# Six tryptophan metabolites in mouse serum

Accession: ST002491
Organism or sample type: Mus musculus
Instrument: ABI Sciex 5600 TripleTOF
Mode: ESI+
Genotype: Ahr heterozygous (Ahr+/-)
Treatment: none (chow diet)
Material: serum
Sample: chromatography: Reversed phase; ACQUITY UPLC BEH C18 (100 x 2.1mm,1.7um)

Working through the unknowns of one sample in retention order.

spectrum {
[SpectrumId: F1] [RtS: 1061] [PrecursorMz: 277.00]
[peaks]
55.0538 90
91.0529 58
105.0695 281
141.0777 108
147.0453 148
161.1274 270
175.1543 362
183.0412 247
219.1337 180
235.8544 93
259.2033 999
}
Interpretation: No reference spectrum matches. No formula scored well. Small ions: 55.0538 C4H7+.

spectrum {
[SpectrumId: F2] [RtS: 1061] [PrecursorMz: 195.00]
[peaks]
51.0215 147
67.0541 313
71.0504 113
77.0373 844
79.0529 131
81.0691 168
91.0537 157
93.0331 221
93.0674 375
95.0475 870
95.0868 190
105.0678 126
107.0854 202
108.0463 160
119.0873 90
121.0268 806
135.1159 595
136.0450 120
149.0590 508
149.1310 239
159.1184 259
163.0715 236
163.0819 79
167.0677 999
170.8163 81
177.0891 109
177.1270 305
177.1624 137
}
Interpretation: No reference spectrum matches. No formula scored well.

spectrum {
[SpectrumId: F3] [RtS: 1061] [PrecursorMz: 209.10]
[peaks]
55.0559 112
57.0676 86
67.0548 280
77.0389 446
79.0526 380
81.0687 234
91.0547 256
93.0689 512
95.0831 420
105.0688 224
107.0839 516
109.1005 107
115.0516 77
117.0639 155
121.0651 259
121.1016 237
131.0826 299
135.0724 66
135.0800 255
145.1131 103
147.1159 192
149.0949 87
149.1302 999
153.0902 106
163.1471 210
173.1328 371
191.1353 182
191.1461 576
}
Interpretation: Reads as inorganic or metal-containing ion. This scan alone may not settle the call. Confidence 0.78.

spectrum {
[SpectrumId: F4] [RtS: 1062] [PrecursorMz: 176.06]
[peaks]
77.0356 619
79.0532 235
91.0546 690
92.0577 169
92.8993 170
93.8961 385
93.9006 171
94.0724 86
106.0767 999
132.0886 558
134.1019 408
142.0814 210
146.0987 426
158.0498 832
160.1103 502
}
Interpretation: Reads as inorganic or metal-containing ion. This scan alone may not settle the call. Confidence 0.78.

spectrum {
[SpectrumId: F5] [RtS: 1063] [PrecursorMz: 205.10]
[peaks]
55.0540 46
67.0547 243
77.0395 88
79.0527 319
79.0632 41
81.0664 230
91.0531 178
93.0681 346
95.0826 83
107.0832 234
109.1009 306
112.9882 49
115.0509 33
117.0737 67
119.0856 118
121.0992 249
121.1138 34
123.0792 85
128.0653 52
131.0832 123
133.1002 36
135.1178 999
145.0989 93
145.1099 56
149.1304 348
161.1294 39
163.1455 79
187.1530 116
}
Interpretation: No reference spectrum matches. No formula scored well. Small ions: 109.1009 C8H13+, 67.0547 C5H7+.

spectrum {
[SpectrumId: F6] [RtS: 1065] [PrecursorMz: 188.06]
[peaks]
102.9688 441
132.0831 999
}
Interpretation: Reads as inorganic or metal-containing ion. This scan alone may not settle the call. Confidence 0.78.

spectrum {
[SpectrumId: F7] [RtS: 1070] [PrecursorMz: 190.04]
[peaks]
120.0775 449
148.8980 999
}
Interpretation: Reads as inorganic or metal-containing ion. This scan alone may not settle the call. Confidence 0.78.

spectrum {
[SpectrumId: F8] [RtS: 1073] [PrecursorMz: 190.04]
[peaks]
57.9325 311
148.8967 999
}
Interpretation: Reads as inorganic or metal-containing ion. This scan alone may not settle the call. Confidence 0.78.

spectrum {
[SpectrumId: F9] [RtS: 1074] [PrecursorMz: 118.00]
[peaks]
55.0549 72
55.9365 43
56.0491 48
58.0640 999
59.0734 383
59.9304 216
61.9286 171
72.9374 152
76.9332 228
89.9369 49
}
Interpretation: Reads as inorganic or metal-containing ion. This scan alone may not settle the call. Confidence 0.78.

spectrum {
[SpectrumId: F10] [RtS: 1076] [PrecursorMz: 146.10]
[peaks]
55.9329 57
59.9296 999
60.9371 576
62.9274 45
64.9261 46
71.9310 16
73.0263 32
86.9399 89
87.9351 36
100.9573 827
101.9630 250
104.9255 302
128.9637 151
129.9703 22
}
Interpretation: Reads as inorganic or metal-containing ion. Confidence 0.80.

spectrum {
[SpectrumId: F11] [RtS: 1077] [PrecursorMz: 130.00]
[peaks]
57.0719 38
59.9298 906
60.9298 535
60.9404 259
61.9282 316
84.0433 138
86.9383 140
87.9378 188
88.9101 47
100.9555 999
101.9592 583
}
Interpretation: Reads as inorganic or metal-containing ion. Confidence 0.80.

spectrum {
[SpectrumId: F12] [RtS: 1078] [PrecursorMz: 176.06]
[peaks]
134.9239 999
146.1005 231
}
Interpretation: Reads as inorganic or metal-containing ion. This scan alone may not settle the call. Confidence 0.78.

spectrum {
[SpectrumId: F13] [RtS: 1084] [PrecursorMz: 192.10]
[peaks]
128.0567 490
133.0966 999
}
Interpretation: Reads as inorganic or metal-containing ion. This scan alone may not settle the call. Confidence 0.78.

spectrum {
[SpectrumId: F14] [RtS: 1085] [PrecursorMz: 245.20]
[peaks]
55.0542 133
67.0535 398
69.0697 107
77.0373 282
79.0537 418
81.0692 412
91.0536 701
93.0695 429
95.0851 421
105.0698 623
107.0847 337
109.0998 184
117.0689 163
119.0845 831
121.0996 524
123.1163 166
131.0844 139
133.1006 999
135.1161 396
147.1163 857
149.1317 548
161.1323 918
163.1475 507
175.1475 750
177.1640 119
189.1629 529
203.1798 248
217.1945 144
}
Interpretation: Reads as inorganic or metal-containing ion. This scan alone may not settle the call. Confidence 0.78.

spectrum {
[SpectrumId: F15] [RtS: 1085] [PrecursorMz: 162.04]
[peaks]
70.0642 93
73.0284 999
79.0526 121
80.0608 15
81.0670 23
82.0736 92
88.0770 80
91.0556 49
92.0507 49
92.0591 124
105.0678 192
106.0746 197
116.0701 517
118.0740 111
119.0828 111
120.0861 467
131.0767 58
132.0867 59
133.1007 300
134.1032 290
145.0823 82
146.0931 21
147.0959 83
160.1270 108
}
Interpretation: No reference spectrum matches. No formula scored well. Small ions: 73.0284 C3H5O2+.

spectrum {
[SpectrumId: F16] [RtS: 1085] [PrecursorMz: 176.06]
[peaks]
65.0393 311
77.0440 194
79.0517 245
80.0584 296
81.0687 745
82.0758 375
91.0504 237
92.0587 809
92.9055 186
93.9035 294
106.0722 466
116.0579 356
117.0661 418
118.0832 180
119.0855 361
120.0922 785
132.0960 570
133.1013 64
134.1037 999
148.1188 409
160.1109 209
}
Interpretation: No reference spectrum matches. No formula scored well. Small ions: 117.0661 C4H9N2O2+.

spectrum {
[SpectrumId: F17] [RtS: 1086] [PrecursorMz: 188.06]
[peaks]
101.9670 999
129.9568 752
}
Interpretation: Reads as inorganic or metal-containing ion. This scan alone may not settle the call. Confidence 0.78.

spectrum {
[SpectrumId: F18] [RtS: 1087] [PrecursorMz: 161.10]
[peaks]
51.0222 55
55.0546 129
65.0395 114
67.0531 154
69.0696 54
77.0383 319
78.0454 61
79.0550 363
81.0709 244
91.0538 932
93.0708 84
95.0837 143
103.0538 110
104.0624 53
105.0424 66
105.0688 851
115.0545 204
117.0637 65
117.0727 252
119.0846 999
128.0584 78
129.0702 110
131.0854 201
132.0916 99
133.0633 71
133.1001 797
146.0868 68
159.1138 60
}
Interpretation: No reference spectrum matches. No formula scored well. Small ions: 69.0696 C5H9+, 55.0546 C4H7+.

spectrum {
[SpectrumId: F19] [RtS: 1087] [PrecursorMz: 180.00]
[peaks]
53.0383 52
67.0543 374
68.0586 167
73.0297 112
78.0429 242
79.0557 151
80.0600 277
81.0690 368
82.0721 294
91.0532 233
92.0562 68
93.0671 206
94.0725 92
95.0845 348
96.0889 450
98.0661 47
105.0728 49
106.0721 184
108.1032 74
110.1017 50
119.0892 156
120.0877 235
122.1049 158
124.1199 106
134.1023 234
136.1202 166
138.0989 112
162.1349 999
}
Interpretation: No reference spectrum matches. No formula scored well.
